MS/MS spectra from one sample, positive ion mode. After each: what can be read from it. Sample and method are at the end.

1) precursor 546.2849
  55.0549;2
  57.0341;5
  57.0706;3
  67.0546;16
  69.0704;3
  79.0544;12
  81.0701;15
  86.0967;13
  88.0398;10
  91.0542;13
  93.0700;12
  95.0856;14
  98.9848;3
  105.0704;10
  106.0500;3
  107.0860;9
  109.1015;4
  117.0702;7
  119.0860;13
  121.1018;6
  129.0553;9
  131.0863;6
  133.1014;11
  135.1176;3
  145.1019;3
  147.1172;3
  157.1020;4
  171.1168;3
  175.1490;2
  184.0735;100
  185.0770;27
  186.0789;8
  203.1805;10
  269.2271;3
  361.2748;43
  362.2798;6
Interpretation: Tentatively the lipid LPS 20:4 (C26H44NO9P, [M+H]+). Estimated probability 0.64. It comes off at 359 s.
Peak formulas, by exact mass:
57.0341 C3H5O+
67.0546 C5H7+
79.0544 C6H7+
81.0701 C6H9+
86.0967 C5H12N+
88.0398 C3H6NO2+
91.0542 C7H7+
93.0700 C7H9+
95.0856 C7H11+
105.0704 C8H9+
107.0860 C8H11+
117.0702 C9H9+
119.0860 C9H11+
121.1018 C9H13+
129.0553 C6H9O3+
131.0863 C10H11+
133.1014 C10H13+
184.0735 C5H15NO4P+
203.1805 C15H23+
361.2748 C23H37O3+

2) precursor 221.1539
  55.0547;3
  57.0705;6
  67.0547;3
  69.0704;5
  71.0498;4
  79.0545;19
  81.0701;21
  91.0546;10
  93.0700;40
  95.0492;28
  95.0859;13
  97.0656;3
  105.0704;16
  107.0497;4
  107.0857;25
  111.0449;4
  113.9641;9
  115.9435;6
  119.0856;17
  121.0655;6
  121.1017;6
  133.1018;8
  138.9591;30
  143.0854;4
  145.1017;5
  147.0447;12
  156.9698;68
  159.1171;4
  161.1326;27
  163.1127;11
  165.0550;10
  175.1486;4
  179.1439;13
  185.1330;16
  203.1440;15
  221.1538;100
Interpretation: Composition C14H21O2+; not identified further. Estimated probability 1.00. It comes off at 359 s.
Peak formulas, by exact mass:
55.0547 C4H7+
57.0705 C4H9+
67.0547 C5H7+
69.0704 C5H9+
71.0498 C4H7O+
79.0545 C6H7+
81.0701 C6H9+
91.0546 C7H7+
93.0700 C7H9+
95.0492 C6H7O+
95.0859 C7H11+
97.0656 C6H9O+
105.0704 C8H9+
107.0497 C7H7O+
107.0857 C8H11+
111.0449 C6H7O2+
119.0856 C9H11+
121.0655 C8H9O+
121.1017 C9H13+
133.1018 C10H13+
143.0854 C11H11+
145.1017 C11H13+
159.1171 C12H15+
161.1326 C12H17+
163.1127 C11H15O+
175.1486 C13H19+
179.1439 C12H19O+
185.1330 C14H17+
203.1440 C14H19O+
221.1538 C14H21O2+ precursor

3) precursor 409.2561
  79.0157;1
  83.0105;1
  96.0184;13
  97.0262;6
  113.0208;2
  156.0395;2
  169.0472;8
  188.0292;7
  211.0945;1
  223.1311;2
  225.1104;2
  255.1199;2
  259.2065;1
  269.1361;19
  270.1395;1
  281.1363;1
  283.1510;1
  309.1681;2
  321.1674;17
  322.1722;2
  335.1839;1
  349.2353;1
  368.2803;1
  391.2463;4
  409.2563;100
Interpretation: C21H38NaO6+; most likely C21H38O6 as [M+Na]+. No structure assigned. Estimated probability 0.76. It comes off at 361 s.
Peak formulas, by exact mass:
97.0262 C3H6NaO2+
113.0208 C3H6NaO3+
169.0472 C6H10NaO4+
223.1311 C11H20NaO3+
225.1104 C10H18NaO4+
255.1199 C11H20NaO5+
269.1361 C12H22NaO5+
281.1363 C13H22NaO5+
309.1681 C15H26NaO5+
321.1674 C16H26NaO5+
391.2463 C21H36NaO5+
409.2563 C21H38NaO6+ precursor

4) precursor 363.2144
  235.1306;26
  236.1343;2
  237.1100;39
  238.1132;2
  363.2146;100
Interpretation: C19H32NaO5+; most likely C19H32O5 as [M+Na]+. No structure assigned. Estimated probability 0.86. It comes off at 362 s.
Peak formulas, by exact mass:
235.1306 C12H20NaO3+
237.1100 C11H18NaO4+
363.2146 C19H32NaO5+ precursor

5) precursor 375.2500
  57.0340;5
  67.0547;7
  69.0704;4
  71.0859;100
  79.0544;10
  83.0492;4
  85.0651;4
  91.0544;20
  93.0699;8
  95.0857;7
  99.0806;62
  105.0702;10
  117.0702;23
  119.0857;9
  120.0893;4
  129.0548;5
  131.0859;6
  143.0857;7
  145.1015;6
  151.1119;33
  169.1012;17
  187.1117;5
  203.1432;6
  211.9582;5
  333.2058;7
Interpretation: Best ion formula, uncertain: C21H36NaO4+. Another ion of the same compound would help confirm this. Estimated probability 0.66. It comes off at 366 s.
Peak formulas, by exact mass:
57.0340 C3H5O+
67.0547 C5H7+
69.0704 C5H9+
71.0859 C5H11+
79.0544 C6H7+
83.0492 C5H7O+
91.0544 C7H7+
93.0699 C7H9+
95.0857 C7H11+
99.0806 C6H11O+
105.0702 C8H9+
117.0702 C9H9+
119.0857 C9H11+
129.0548 C6H9O3+
131.0859 C10H11+
143.0857 C11H11+
145.1015 C11H13+
151.1119 C10H15O+
169.1012 C13H13+
187.1117 C13H15O+
203.1432 C14H19O+

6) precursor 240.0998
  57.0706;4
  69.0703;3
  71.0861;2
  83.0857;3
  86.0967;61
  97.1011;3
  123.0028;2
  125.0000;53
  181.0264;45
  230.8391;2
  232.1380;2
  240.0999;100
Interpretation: Tentatively C[N+](C)(C)CCOP(=O)(O)OCCC=O or a related isomer (C8H19NO5P, [M]+). Estimated probability 0.50. It comes off at 366 s.
Ranked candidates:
Glycero-3-phosphocholine, C[N+](C)(C)CCOP(=O)([O-])OCC(O)CO as [M+H-H2O]+: 0.30
C[N+](C)(C)CCOP(=O)(O)OCCC=O as [M]+: 0.21
C[N+](C)(C)CCOP(=O)([O-])OCC1CO1 as [M+H]+: 0.06
2-oxopropyl 2-(trimethylazaniumyl)ethyl phosphate, CC(=O)COP(=O)([O-])OCC[N+](C)(C)C as [M]+: 0.06
none of these: 0.37
Peak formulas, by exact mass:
57.0706 C4H9+
69.0703 C5H9+
83.0857 C6H11+
86.0967 C5H12N+
97.1011 C7H13+
125.0000 C2H6O4P+
181.0264 C5H10O5P+
240.0999 C8H19NO5P+ precursor

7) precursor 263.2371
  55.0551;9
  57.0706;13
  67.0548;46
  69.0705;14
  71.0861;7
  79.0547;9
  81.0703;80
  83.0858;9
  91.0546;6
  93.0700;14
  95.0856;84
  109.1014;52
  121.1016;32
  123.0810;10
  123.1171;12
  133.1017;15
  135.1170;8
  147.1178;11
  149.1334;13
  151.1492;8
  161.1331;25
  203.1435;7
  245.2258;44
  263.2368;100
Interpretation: Composition C18H31O+; not identified further. Estimated probability 1.00. It comes off at 367 s.
Peak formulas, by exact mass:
55.0551 C4H7+
57.0706 C4H9+
67.0548 C5H7+
69.0705 C5H9+
71.0861 C5H11+
79.0547 C6H7+
81.0703 C6H9+
83.0858 C6H11+
91.0546 C7H7+
93.0700 C7H9+
95.0856 C7H11+
109.1014 C8H13+
121.1016 C9H13+
123.0810 C8H11O+
123.1171 C9H15+
133.1017 C10H13+
135.1170 C10H15+
147.1178 C11H15+
149.1334 C11H17+
151.1492 C11H19+
161.1331 C12H17+
245.2258 C18H29+
263.2368 C18H31O+ precursor

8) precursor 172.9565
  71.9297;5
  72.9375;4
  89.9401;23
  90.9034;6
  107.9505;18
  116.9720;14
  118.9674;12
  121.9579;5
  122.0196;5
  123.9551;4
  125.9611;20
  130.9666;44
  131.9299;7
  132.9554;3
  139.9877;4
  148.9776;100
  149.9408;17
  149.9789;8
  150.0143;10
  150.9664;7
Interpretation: Reads as inorganic or metal-containing ion. Estimated probability 0.80. It comes off at 367 s.

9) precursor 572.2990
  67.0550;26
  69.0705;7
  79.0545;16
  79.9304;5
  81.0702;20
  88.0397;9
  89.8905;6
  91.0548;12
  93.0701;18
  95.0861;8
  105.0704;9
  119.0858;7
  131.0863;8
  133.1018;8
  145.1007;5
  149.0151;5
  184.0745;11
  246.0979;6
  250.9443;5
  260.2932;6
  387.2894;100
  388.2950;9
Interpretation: Tentatively the lipid LPS 22:5 (C28H46NO9P, [M+H]+). Estimated probability 0.59. It comes off at 368 s.
Peak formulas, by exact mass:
67.0550 C5H7+
69.0705 C5H9+
79.0545 C6H7+
81.0702 C6H9+
88.0397 C3H6NO2+
91.0548 C7H7+
93.0701 C7H9+
95.0861 C7H11+
105.0704 C8H9+
119.0858 C9H11+
131.0863 C10H11+
133.1018 C10H13+
145.1007 C11H13+
184.0745 C5H15NO4P+
246.0979 C10H16NO6+
387.2894 C25H39O3+

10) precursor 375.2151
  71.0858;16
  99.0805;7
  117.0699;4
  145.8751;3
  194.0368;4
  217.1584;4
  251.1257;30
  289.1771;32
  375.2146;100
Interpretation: Best ion formula, uncertain: C20H32NaO5+. Estimated probability 0.61. It comes off at 368 s.
Peak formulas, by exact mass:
71.0858 C5H11+
99.0805 C6H11O+
117.0699 C9H9+
217.1584 C15H21O+
251.1257 C12H20NaO4+
289.1771 C16H26NaO3+
375.2146 C20H32NaO5+ precursor

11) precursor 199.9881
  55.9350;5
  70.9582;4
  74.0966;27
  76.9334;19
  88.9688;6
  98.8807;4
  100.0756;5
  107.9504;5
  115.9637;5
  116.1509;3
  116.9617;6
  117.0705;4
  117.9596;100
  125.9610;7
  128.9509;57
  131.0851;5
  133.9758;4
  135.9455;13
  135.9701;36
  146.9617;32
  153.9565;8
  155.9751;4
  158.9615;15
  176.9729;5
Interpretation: Reads as inorganic or metal-containing ion. Estimated probability 0.80. It comes off at 368 s.

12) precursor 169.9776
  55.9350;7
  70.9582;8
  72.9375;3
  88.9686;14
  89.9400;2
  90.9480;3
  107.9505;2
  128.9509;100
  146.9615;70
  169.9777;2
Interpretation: Reads as inorganic or metal-containing ion. Estimated probability 0.80. It comes off at 368 s.

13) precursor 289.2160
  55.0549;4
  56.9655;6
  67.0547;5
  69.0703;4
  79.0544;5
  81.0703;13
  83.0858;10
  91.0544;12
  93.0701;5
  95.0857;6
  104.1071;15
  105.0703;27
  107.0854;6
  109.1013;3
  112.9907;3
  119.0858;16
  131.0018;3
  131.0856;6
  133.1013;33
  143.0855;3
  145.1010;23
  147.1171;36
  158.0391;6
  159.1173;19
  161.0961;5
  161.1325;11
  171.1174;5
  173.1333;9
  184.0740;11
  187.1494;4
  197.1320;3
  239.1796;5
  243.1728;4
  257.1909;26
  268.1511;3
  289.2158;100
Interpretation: Best ion formula, uncertain: C19H29O2+. Estimated probability 0.75. It comes off at 372 s.
Peak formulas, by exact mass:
55.0549 C4H7+
67.0547 C5H7+
69.0703 C5H9+
79.0544 C6H7+
81.0703 C6H9+
83.0858 C6H11+
91.0544 C7H7+
93.0701 C7H9+
95.0857 C7H11+
105.0703 C8H9+
107.0854 C8H11+
109.1013 C8H13+
119.0858 C9H11+
131.0856 C10H11+
133.1013 C10H13+
143.0855 C11H11+
145.1010 C11H13+
147.1171 C11H15+
159.1173 C12H15+
161.0961 C11H13O+
161.1325 C12H17+
171.1174 C13H15+
173.1333 C13H17+
187.1494 C14H19+
239.1796 C18H23+
257.1909 C18H25O+
289.2158 C19H29O2+ precursor

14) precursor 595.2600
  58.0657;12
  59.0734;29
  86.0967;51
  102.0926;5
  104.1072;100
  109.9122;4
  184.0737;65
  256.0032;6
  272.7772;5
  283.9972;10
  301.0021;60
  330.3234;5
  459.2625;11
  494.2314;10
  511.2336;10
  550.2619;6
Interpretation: Small ions: 104.1072 C5H14NO+, 86.0967 C5H12N+, 58.0657 C3H8N+. Commonly read as 104.1072 (choline), though other structures fit. It comes off at 375 s.

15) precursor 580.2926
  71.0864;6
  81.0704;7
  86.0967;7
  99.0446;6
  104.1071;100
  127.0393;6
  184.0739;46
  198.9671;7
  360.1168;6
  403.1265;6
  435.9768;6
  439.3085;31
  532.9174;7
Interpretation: Formula candidates: C28H47NNaO8S+ (score 0.15, explains 79%). Small ions: 127.0393 C6H7O3+, 104.1071 C5H14NO+, 99.0446 C5H7O2+, 86.0967 C5H12N+, 81.0704 C6H9+. Commonly read as 104.1071 (choline), though other structures fit. It comes off at 375 s.

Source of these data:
Source: Mus musculus
Instrument: Q Exactive
Study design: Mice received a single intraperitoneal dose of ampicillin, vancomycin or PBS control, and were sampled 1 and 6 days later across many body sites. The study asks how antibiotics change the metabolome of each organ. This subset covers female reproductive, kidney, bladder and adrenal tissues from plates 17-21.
Material: ovary
Extract: methanol-water (1:1)
Sex: female
Method: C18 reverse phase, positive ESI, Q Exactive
Data set: ABX 3D Mouse Plates 17-21
MassIVE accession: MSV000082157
